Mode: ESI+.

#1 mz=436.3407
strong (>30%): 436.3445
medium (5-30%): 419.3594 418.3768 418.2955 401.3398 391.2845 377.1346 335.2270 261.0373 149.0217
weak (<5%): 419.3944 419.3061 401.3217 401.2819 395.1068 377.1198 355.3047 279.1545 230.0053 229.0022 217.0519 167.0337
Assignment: Best ion formula, uncertain: C26H46NO4+. Eluted at 177 s.

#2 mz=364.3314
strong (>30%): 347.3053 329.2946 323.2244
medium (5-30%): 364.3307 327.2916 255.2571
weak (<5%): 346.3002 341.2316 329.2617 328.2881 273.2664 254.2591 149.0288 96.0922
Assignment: Mass differences fit NH3 to 347.3053, H2O + NH3 to 329.2946. No confident formula. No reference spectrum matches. Eluted at 192 s.

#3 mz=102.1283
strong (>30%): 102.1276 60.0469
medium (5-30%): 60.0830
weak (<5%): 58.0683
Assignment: Best ion formula, uncertain: C6H16N+. Eluted at 200 s.

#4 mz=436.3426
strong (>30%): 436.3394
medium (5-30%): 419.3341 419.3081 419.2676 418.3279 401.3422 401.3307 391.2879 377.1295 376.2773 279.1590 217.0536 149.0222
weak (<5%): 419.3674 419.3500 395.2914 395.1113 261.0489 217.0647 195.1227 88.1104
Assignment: Best ion formula, uncertain: C26H46NO4+. This scan alone may not settle the call. Eluted at 200 s.

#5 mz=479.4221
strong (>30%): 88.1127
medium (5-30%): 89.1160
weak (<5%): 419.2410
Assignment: By mass alone: 88.1127 C5H14N+. Ranked ion formulas (unconfirmed): C29H55N2O3+ 0.12. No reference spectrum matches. Eluted at 210 s.

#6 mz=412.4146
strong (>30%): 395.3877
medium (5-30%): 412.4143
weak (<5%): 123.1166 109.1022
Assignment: Likely formula C26H50O2 ([M+NH4]+, ion C26H54NO2+). Likely class: Fatty Acyls. Eluted at 223 s.
Peaks:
- 412.4143 = C26H54NO2+ (precursor)
- 395.3877 = C26H51O2+ loss of NH3

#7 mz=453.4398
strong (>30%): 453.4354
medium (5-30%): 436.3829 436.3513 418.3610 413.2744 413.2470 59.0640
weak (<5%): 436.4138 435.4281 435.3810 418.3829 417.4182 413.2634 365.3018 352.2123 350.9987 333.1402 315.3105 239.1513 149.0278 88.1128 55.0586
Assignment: Mass differences fit NH3 to 436.4138, H2O to 435.4281, 2 H2O to 417.4182. By mass alone: 88.1128 C5H14N+. No confident formula. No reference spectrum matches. Eluted at 224 s.

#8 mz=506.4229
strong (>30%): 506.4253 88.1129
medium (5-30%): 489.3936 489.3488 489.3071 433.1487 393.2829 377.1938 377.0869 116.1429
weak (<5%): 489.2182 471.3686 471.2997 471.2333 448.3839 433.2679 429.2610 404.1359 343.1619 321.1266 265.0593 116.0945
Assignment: By mass alone: 116.1429 C7H18N+, 88.1129 C5H14N+. No confident formula. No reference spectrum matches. Eluted at 237 s.

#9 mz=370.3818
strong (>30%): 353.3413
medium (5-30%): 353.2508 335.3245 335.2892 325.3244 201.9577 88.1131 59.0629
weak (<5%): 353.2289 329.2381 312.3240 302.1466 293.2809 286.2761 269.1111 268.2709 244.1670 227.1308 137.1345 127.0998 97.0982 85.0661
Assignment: Mass differences fit C2H7N to 325.3244. By mass alone: 88.1131 C5H14N+. No confident formula. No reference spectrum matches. Eluted at 239 s.

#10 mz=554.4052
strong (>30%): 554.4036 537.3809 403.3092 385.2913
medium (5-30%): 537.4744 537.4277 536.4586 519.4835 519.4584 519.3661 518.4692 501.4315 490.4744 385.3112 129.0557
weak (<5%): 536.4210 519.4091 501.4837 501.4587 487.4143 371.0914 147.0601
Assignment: Mass differences fit NH3 to 537.3809, H2O + NH3 to 519.3661. No confident formula. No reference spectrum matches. Eluted at 241 s.

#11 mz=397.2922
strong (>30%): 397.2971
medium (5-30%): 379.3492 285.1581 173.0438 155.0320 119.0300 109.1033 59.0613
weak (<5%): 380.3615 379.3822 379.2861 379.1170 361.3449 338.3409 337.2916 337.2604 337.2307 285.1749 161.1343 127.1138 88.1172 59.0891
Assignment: By mass alone: 59.0613 C2H7N2+. No confident formula. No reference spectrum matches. Eluted at 246 s.

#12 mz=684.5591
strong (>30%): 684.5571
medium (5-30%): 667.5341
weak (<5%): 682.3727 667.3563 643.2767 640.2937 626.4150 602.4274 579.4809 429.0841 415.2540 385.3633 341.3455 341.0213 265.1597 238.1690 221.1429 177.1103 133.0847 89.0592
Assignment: Likely formula C36H74O10 ([M+NH4]+, ion C36H78NO10+). Likely class: Organooxygen compounds. This scan alone may not settle the call. Eluted at 251 s.
Peaks:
- 684.5571 = C36H78NO10+ (precursor)
- 667.5341 = C36H75O10+ loss of NH3
- 579.4809 = C32H67O8+ loss of C4H11NO2
- 415.2540 = C18H39O10+
- 265.1597 = C19H21O+
Ranked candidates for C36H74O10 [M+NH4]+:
- CCCCCCCCCCCCCCCCCCOCCOCCOCCOCCOCCOCCOCCOCCOCCO (39%)
- something else (61%)

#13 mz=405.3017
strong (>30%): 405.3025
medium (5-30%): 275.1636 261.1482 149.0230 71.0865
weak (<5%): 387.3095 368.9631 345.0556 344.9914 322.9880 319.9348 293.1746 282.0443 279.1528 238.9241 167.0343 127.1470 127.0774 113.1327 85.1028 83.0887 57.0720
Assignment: [M+H]+ of C25H40O4; a weak lead is 2-O-(6-methylheptyl) 1-O-nonyl benzene-1,2-dicarboxylate, CCCCCCCCCOC(=O)c1ccccc1C(=O)OCCCCCC(C)C or something close to it. Eluted at 259 s.
Peaks:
- 405.3025 = C25H41O4+ (precursor)
- 293.1746 = C17H25O4+ loss of C8H16
- 275.1636 = C17H23O3+ loss of C8H18O
- 261.1482 = C16H21O3+ loss of C9H20O
- 167.0343 = C8H7O4+
- 149.0230 = C8H5O3+
- 127.1470 = C9H19+
- 113.1327 = C8H17+
- 71.0865 = C5H11+

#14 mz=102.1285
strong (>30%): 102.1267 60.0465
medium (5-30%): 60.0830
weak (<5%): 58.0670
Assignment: Best ion formula, uncertain: C6H16N+. Some main peaks are unassigned, so the spectrum may be mixed. Eluted at 264 s.

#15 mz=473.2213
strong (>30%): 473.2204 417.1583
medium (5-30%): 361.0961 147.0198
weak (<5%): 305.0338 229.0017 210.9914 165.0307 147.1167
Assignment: Mass differences fit C4H8 to 417.1583. Ranked ion formulas (unconfirmed): C23H39O6P2+ 0.17. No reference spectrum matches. Eluted at 270 s.

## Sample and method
Source given for the study: Homo sapiens
Method: reversed-phase LC-MS QTOF positive mode
Neuropathy: no neuropathy
Clinical group: Diabetic
Dataset: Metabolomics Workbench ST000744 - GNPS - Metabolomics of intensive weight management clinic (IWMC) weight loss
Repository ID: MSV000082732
